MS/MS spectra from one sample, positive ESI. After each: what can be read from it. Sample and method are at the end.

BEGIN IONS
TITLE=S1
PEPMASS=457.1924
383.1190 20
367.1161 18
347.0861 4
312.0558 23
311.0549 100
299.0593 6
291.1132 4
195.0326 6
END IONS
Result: Reads as metal adduct ion. It comes off at 3.4 min.

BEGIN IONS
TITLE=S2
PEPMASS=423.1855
423.1806 4 precursor
368.1210 8
367.1183 42 C21H19O6+
349.1073 9 C21H17O5+
309.0764 8 C18H13O5+
296.0655 13
295.0618 100 C17H11O5+
213.0550 4 C13H9O3+
177.0178 4 C9H5O4+
END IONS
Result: Tentatively CC(C)=CCc1c2c(c3occ(-c4ccc(O)cc4)c(=O)c3c1O)CC(C(C)(C)O)O2 or a related isomer (C25H26O6, [M+H]+). It comes off at 3.8 min.

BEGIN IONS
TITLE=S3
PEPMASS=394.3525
394.3478 100 precursor
323.2581 17
322.2539 8 C23H32N+
251.1638 5
250.1580 3
236.1411 2
210.1264 2 C15H16N+
135.0989 5
134.0962 34 C9H12N+
END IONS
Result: Tentatively DODPA, CC(C)(C)CC(C)(C)c1ccc(Nc2ccc(C(C)(C)CC(C)(C)C)cc2)cc1 (C28H43N, [M+H]+). It comes off at 5.7 min.
Candidates for C28H43N [M+H]+, with the chance of each: 0.69 DODPA, CC(C)(C)CC(C)(C)c1ccc(Nc2ccc(C(C)(C)CC(C)(C)C)cc2)cc1; 0.12 CCCCCC(C)(C)c1ccc(Nc2ccc(C(C)(C)CCCCC)cc2)cc1; 0.04 CCC(C)(C)C(C)(C)c1ccc(Nc2ccc(C(C)(C)C(C)(C)CC)cc2)cc1; 0.15 none of these

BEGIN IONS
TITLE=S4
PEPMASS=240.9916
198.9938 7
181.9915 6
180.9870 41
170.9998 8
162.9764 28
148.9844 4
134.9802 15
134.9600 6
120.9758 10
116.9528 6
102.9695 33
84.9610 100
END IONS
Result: Reads as inorganic or metal-containing ion. It comes off at 7.9 min.

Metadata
Instrument: Maxis II HD Bruker q-TOF
Run type: standard
Study: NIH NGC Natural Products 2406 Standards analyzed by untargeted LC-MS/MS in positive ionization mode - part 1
Tags: Natural Products, NIH, Standards, Spectral libraries, Pure compounds
